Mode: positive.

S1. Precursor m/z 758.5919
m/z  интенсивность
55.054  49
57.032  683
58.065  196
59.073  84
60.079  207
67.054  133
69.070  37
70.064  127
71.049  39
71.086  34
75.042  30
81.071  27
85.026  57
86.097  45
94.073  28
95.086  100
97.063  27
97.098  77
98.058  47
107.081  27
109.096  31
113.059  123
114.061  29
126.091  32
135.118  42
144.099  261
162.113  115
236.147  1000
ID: Fragments with one fitting formula: 95.086 C7H11+, 70.064 C4H8N+, 67.054 C5H7+, 60.079 C3H10N+, 58.065 C3H8N+, 57.032 C3H5O+. No confident formula. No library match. It comes off at 160 s.

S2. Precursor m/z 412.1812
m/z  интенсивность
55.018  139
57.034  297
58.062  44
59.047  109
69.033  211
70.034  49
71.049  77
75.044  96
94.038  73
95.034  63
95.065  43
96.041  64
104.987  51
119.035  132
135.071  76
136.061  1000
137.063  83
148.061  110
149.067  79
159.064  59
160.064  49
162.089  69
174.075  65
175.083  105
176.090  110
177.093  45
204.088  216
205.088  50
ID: Fragments with one fitting formula: 75.044 C3H7O2+, 57.034 C3H5O+, 55.018 C3H3O+. No confident formula. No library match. It comes off at 21 s.

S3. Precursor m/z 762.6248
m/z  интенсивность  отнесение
55.054  69  C4H7+
57.034  82  C3H5O+
57.070  33
58.065  360  C3H8N+
59.073  163
60.080  172  C3H10N+
67.054  103  C5H7+
69.068  78
71.087  22
81.071  51  C6H9+
83.085  63  C6H11+
85.104  26
87.043  54  C4H7O2+
93.072  22
95.083  20
121.098  24
144.099  95
162.114  41  C7H16NO3+
236.149  1000  C10H22NO5+
237.153  94
ID: Best ion formula, uncertain: C46H84NO7+. It comes off at 172 s.

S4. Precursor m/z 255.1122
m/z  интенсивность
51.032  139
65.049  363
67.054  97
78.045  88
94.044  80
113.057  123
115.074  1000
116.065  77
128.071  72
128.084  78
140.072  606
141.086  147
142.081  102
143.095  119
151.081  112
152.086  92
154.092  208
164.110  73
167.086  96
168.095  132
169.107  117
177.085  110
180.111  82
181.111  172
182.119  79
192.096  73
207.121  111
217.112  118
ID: Best ion formula, uncertain: C15H15N2O2+. Another ion of the same compound would help confirm this. Much of the strong signal is not assigned to this ion. It comes off at 60 s.

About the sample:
Organism or sample type: Antarctic bacteria
MS platform: Agilent QTOF
Study design: Antarctic bacterial strains were grown in several culture media and exposed to elicitors (sodium nitroprusside, lipopolysaccharide, coculture) to activate silent secondary metabolite production. Ethyl acetate extracts were profiled by LC-QTOF-MS/MS and molecular networking, with uninoculated media as controls.
Preparation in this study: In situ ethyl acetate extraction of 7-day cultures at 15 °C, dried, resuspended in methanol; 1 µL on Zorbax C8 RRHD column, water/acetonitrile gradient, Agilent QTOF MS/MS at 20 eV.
Medium: M2
Project: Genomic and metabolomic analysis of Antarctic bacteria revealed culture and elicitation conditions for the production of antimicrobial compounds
Keywords: Metabolome, Antarctic, Bacteria
Repository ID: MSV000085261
